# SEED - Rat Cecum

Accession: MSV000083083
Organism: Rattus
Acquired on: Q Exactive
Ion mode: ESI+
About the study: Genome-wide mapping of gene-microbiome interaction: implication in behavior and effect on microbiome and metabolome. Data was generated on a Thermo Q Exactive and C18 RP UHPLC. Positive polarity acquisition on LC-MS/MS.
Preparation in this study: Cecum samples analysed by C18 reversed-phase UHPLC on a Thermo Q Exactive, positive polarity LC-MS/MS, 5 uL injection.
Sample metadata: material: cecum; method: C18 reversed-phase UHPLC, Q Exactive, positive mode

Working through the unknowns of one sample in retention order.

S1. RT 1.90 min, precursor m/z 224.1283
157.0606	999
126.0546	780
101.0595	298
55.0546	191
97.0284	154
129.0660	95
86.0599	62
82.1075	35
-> By mass alone: 101.0595 C5H9O2+, 97.0284 C5H5O2+, 86.0599 C4H8NO+, 55.0546 C4H7+. No formula scored well. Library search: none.

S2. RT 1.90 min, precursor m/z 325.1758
325.1755	999 <C16H25N2O5+ (precursor)>
207.1126	721 <C11H15N2O2+ (C5H10O3 lost)>
70.0656	86 <C4H8N+>
119.0537	69
55.0546	67 <C4H7+>
101.0595	62 <C5H9O2+>
106.9650	54
76.0318	51
-> C16H25N2O5+; most likely C16H24N2O5 as [M+H]+. No structure assigned. This scan alone may not settle the call. Estimated probability 0.77.

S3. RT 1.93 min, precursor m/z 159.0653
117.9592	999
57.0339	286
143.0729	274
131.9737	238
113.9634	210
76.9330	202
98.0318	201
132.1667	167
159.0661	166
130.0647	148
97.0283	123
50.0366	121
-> Tentative composition C7H11O4+. This scan alone may not settle the call.

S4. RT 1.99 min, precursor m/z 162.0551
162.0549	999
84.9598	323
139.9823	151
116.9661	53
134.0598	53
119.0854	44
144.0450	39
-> Tentative composition C9H8NO2+.

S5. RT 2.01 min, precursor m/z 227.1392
157.0607	999 <C6H9N2O3+ (C5H10 lost)>
97.0283	238 <C5H5O2+ (C6H14N2O lost)>
126.0549	132 <C6H8NO2+ (C5H11NO lost)>
129.0658	119 <C5H9N2O2+ (C6H10O lost)>
227.1389	94 <C11H19N2O3+ (precursor)>
114.0551	90 <C5H8NO2+ (C6H11NO lost)>
86.0601	70 <C4H8NO+ (C7H11NO2 lost)>
158.0641	27
86.0963	26
132.0652	22
55.0547	22
97.1011	20
69.0337	20
167.0908	20
196.7853	19
68.0742	15
57.9401	15
-> Tentatively pentobarbital, CCCC(C)C1(CC)C(=O)NC(=O)NC1=O (C11H18N2O3, [M+H]+). Estimated probability 0.62.
Candidates for C11H18N2O3 [M+H]+, with the chance of each: 0.62 pentobarbital, CCCC(C)C1(CC)C(=O)NC(=O)NC1=O; 0.14 Amobarbital, CCC1(CCC(C)C)C(=O)N=C(O)NC1=O; 0.08 5-ethyl-5-pentan-3-yl-1,3-diazinane-2,4,6-trione, CCC(CC)C1(CC)C(=O)NC(=O)NC1=O; 0.16 none of these

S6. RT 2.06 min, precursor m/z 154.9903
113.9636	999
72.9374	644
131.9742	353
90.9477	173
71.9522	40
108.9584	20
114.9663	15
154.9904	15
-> Likely inorganic or metal-containing ion. Estimated probability 0.80.

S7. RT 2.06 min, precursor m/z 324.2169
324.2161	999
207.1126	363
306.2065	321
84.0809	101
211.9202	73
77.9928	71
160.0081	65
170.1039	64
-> Tentative composition C18H30NO4+. This scan alone may not settle the call.

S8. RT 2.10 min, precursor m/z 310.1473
310.1460	999 <C16H24NO3S+ (precursor)>
146.0269	753 <C5H8NO2S+ (C11H16O lost)>
100.0214	149 <C4H6NS+>
84.0810	61 <C5H10N+>
255.2233	44
85.0845	35
97.9511	31
51.9046	26
-> Tentative composition C16H24NO3S+. This scan alone may not settle the call. Estimated probability 0.76.
Candidates for C16H23NO3S [M+H]+, with the chance of each: 0.24 CCC(C)(C)c1ccc(OCC2NC(C(=O)O)CS2)cc1; 0.07 Cc1ccc(C(C)(C)C)c(OCC2NC(C(=O)O)CS2)c1; 0.69 none of these

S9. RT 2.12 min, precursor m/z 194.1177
194.1176	999 <C11H16NO2+ (precursor)>
135.0440	598 <C8H7O2+ (C3H9N lost)>
58.0656	180 <C3H8N+ (C8H8O2 lost)>
107.0492	30 <C7H7O+ (C4H9NO lost)>
166.0860	13
111.9683	12
136.0472	10
71.9524	8
169.9995	7
59.0732	7
130.9895	6
-> Tentatively (4-carboxyphenyl)methyl-trimethylazanium, C[N+](C)(C)Cc1ccc(C(=O)O)cc1 (C11H16NO2, [M]+). Estimated probability 0.58.
Candidates for C11H16NO2 [M]+, with the chance of each: 0.58 (4-carboxyphenyl)methyl-trimethylazanium, C[N+](C)(C)Cc1ccc(C(=O)O)cc1; 0.06 (3-carboxyphenyl)methyl-trimethylazanium, C[N+](C)(C)Cc1cccc(C(=O)O)c1; 0.36 none of these

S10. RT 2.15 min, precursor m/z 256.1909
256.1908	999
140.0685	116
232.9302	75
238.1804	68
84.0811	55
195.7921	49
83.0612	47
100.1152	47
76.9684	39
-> Composition C14H26NO3+; not identified further. This scan alone may not settle the call.

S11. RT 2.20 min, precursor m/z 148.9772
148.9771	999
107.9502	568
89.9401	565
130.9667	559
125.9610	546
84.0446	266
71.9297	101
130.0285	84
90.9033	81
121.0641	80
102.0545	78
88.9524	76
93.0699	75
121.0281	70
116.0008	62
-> Likely inorganic or metal-containing ion. Estimated probability 0.80.

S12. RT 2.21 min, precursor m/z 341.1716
341.1698	999 <C16H25N2O6+ (precursor)>
70.0655	126 <C4H8N+>
86.0963	101 <C5H12N+>
84.0810	87 <C5H10N+>
241.1195	86
205.0965	86 <C11H13N2O2+ (C5H12O4 lost)>
122.9904	69
147.1147	68
121.9818	58
-> Tentative composition C16H25N2O6+. This scan alone may not settle the call. Estimated probability 0.73.

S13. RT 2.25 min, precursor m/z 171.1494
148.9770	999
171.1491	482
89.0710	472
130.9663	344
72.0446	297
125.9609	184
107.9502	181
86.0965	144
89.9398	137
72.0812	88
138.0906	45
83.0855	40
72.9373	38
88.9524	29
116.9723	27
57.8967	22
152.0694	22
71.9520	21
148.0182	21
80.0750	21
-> Tentative composition C9H19N2O+. Much of the strong signal is not assigned to this ion.

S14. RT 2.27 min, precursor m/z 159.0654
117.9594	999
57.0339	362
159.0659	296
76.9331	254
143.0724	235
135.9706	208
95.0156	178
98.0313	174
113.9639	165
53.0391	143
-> Tentative composition C7H11O4+. This scan alone may not settle the call.

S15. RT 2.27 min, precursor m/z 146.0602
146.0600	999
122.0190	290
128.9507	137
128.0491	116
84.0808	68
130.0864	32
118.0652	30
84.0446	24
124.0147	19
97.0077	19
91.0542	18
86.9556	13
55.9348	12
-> Composition C9H8NO+; not identified further.

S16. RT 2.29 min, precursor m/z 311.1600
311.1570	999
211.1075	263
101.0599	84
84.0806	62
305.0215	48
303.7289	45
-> Ranked ion formulas (unconfirmed): C15H23N2O5+ (71% of fragment height). Top candidate: [M+H]+ of C15H22N2O5. Assuming C15H23N2O5+: fragment formulas: 211.1075 C10H15N2O3+, 101.0599 C5H9O2+, 84.0806 C5H10N+. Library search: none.
